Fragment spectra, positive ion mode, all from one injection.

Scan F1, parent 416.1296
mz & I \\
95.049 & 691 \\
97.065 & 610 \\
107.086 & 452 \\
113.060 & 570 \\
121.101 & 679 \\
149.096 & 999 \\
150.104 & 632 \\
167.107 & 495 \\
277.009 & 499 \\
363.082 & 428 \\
Formula candidates: C12H28NNaO11P+ 0.09. Small ions: 167.107 C10H15O2+, 149.096 C10H13O+, 113.060 C6H9O2+, 107.086 C8H11+, 97.065 C6H9O+, 95.049 C6H7O+. tR 413 s.

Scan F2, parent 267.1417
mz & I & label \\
93.070 & 118 & C7H9+ \\
99.044 & 999 & C5H7O2+ \\
109.065 & 139 & C7H9O+ \\
153.091 & 148 & C9H13O2+ \\
173.096 & 208 & C12H13O+ (loss of C3H10OS) \\
189.128 & 156 & C13H17O+ (loss of C2H6OS) \\
191.107 & 173 & C12H15O2+ (loss of C3H8S) \\
231.138 & 207 & C15H19O2+ (loss of H4S) \\
249.150 & 127 &  \\
267.139 & 157 & C15H23O2S+ precursor \\
The ion is C15H23O2S+. A better scan would help confirm this. Confidence 0.94. tR 415 s.

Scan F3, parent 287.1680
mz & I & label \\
95.086 & 483 & C7H11+ \\
99.044 & 478 & C5H7O2+ \\
107.086 & 641 & C8H11+ \\
109.101 & 634 & C8H13+ \\
121.101 & 509 &  \\
123.117 & 577 & C9H15+ \\
147.117 & 637 & C11H15+ \\
149.133 & 681 & C11H17+ \\
269.157 & 887 & C15H25O2S+ (loss of H2O) \\
287.169 & 999 & C15H27O3S+ precursor \\
Tentative composition C15H27O3S+. A better scan would help confirm this. Confidence 0.76. tR 416 s.

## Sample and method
Source given for the study: environmental samples
Mass spectrometer: Q Exactive
Preparation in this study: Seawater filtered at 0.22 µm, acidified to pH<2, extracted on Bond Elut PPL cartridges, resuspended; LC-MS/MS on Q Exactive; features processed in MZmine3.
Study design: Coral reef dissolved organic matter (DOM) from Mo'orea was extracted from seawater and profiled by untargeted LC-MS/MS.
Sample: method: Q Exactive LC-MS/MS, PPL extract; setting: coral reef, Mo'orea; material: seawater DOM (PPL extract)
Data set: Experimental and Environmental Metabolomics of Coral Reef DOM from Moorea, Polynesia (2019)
